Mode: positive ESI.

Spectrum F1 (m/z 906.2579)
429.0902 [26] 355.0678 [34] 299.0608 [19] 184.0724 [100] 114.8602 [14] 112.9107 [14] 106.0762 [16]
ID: Likely siloxane background ion. Estimated probability 0.95.

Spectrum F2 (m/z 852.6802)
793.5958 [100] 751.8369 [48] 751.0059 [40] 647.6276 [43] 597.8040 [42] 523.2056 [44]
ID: The ion is C48H96NNaO7P+. Another ion of the same compound would help confirm this. Some main peaks are unassigned, so the spectrum may be mixed.

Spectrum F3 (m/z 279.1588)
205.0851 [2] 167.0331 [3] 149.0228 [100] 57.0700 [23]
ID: Tentatively Dibutyl phthalate, CCCCOC(=O)c1ccccc1C(=O)OCCCC or a related isomer (C16H22O4, [M+H]+). Class: Benzene and substituted derivatives. Estimated probability 0.52.
Peaks: 149.0228 C8H5O3+; 57.0700 C4H9+
Chance of each structure for C16H22O4 [M+H]+: Dibutyl phthalate, CCCCOC(=O)c1ccccc1C(=O)OCCCC, p=52%; Diisobutyl phthalate, CC(C)COC(=O)c1ccccc1C(=O)OCC(C)C, p=12%; not listed, p=36%

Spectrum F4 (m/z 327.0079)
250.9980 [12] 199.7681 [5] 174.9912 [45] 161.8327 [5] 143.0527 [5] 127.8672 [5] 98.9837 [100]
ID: Ion formula probably C9H19Cl3O4P+. Estimated probability 0.80.
Chance of each structure for C9H18Cl3O4P [M+H]+: Tris(2-chloropropyl) phosphate, CC(Cl)COP(=O)(OCC(C)Cl)OCC(C)Cl, p=39%; Tris(1-chloro-2-propyl)phosphate, CC(CCl)OP(=O)(OC(C)CCl)OC(C)CCl, p=17%; bis(1-chloropropan-2-yl) 2-chloropropyl phosphate, CC(Cl)COP(=O)(OC(C)CCl)OC(C)CCl, p=6%; 1-chloropropan-2-yl bis(2-chloropropyl) phosphate, CC(Cl)COP(=O)(OCC(C)Cl)OC(C)CCl, p=4%; Tris(3-chloropropyl) phosphate, O=P(OCCCCl)(OCCCCl)OCCCCl, p=4%; not listed, p=30%

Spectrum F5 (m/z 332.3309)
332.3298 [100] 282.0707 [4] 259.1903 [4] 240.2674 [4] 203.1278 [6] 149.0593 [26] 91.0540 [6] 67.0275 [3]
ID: Ion formula probably C23H42N+.

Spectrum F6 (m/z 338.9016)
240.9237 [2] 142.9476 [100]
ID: Likely inorganic or metal-containing ion. Estimated probability 0.65.

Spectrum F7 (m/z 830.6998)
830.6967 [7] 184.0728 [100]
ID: C48H97NO7P+; most likely C48H96NO7P as [M+H]+. No structure assigned. Class: Glycerophospholipids. Estimated probability 0.89.
Peaks: 830.6967 precursor; 184.0728 C5H15NO4P+

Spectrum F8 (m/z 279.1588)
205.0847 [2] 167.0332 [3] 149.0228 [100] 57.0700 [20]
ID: Tentatively Dibutyl phthalate, CCCCOC(=O)c1ccccc1C(=O)OCCCC or a related isomer (C16H22O4, [M+H]+). Class: Benzene and substituted derivatives. Estimated probability 0.55.
Peaks: 149.0228 C8H5O3+; 57.0700 C4H9+
Chance of each structure for C16H22O4 [M+H]+: Dibutyl phthalate, CCCCOC(=O)c1ccccc1C(=O)OCCCC, p=55%; Diisobutyl phthalate, CC(C)COC(=O)c1ccccc1C(=O)OCC(C)C, p=11%; not listed, p=34%

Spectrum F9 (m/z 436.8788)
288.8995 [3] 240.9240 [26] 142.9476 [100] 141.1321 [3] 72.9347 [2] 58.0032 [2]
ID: Likely inorganic or metal-containing ion. Estimated probability 0.65.

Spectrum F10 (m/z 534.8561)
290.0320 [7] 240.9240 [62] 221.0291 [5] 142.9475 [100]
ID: Likely inorganic or metal-containing ion. Estimated probability 0.65.

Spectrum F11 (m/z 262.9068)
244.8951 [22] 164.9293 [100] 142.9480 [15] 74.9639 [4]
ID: Likely inorganic or metal-containing ion. Estimated probability 0.80.

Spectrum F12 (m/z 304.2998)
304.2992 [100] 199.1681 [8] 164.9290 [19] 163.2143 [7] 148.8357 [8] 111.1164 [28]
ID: Ion formula probably C21H38N+.

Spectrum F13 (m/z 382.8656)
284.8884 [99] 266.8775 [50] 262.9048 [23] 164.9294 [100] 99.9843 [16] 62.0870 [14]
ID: Likely inorganic or metal-containing ion. Estimated probability 0.80.

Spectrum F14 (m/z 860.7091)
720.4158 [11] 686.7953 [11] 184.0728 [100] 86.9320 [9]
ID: Probably PC 41:0, C49H98NO8P, as [M+H]+. Estimated probability 0.81.
Peaks: 184.0728 C5H15NO4P+

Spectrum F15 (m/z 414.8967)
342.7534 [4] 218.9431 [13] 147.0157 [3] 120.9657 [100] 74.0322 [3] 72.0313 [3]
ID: Likely inorganic or metal-containing ion. Estimated probability 0.65.

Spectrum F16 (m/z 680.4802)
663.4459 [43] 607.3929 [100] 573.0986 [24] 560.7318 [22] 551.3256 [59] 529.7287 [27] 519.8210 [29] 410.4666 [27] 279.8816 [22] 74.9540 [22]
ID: Ion formula probably C42H67NO4P+.

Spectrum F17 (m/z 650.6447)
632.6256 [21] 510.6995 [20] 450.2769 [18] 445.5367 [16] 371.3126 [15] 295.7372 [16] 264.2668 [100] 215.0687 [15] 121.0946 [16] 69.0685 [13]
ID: Tentatively the lipid Cer 42:1;O2 (C42H83NO3, [M+H]+).

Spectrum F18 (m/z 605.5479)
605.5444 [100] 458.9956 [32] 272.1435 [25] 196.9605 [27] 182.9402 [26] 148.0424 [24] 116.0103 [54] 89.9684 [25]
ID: Ion formula probably C37H74NaO4+. Another ion of the same compound would help confirm this. Some main peaks are unassigned, so the spectrum may be mixed.

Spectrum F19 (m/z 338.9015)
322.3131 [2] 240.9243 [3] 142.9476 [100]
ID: Likely inorganic or metal-containing ion. Estimated probability 0.65.

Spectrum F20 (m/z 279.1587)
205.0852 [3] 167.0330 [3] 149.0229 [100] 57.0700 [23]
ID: Tentatively Dibutyl phthalate, CCCCOC(=O)c1ccccc1C(=O)OCCCC or a related isomer (C16H22O4, [M+H]+). Class: Benzene and substituted derivatives. Estimated probability 0.55.
Peaks: 149.0229 C8H5O3+; 57.0700 C4H9+
Chance of each structure for C16H22O4 [M+H]+: Dibutyl phthalate, CCCCOC(=O)c1ccccc1C(=O)OCCCC, p=55%; Diisobutyl phthalate, CC(C)COC(=O)c1ccccc1C(=O)OCC(C)C, p=11%; not listed, p=34%

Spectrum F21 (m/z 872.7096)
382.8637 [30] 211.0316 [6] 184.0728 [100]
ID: C50H99NO8P+; most likely C50H98NO8P as [M+H]+. No structure assigned. Class: Glycerophospholipids. Estimated probability 0.82.
Peaks: 184.0728 C5H15NO4P+

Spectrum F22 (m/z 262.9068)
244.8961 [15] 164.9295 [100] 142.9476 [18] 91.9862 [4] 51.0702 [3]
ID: Likely inorganic or metal-containing ion. Estimated probability 0.80.

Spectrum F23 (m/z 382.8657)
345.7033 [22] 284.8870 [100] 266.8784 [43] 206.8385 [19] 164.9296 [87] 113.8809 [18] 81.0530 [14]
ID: Likely inorganic or metal-containing ion. Estimated probability 0.80.

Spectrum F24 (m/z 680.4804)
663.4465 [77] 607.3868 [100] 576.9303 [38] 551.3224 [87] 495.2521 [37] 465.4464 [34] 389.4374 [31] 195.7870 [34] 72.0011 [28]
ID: Ion formula probably C42H67NO4P+. A better scan would help confirm this.

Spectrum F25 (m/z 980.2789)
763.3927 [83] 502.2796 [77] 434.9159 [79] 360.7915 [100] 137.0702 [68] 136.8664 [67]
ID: Likely siloxane background ion. A better scan would help confirm this. Estimated probability 0.93.

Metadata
Sample origin: Homo sapiens
Mass spectrometer: Thermo Q Exactive Orbitrap
Study design: Lipidomics of CWR22res prostate cancer cells comparing empty-vector control with THEM6 overexpression. Part of a study of how THEM6 shapes lipid remodelling, especially ether lipids, in castration-resistant prostate cancer. Each line was run in three biological replicates with three injection sets.
Sample: extract: butanol-methanol 1:1; material: prostate cancer cells; genotype: THEM6 overexpression; strain: CWR22res; condition: CWR22res_T6_OE
Project: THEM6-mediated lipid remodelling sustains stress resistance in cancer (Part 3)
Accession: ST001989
